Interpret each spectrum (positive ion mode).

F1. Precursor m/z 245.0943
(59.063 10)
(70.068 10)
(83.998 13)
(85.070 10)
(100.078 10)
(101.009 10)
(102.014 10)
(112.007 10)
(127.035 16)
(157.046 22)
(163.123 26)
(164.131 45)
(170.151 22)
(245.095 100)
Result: No formula scored well. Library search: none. RT = 3.0 min

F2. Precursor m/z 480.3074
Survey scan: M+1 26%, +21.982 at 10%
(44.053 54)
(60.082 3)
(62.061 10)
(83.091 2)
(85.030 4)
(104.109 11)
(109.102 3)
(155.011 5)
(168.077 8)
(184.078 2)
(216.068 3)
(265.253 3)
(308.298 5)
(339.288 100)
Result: The ion is C23H47NO7P+. RT = 3.0 min

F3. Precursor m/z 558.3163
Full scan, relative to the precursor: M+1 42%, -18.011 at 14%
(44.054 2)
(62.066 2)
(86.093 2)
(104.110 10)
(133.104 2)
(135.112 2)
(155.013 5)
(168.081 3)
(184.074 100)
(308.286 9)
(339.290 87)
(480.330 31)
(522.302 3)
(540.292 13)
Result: Tentative composition C26H50NNaO8P+. Another ion of the same compound would help confirm this. RT = 3.0 min

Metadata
Organism or sample type: Haliotis discus hannai
MS platform: ABI Sciex 5600 TripleTOF
Study design: Juvenile Pacific abalone were acclimated at 10 °C or 30 °C for 62 days, then exposed to acute 31 °C heat stress. Hepatopancreas metabolomes were compared before and after heat exposure to study metabolic adaptation to heat.
Treatment: 31 °C acute heat for 3 hours
Acclimation: 30 °C for 62 days
Material: hepatopancreas
Method: positive ion mode, HILIC
Sample: heat exposure: group H exposure to 31°C for 3hours
Study: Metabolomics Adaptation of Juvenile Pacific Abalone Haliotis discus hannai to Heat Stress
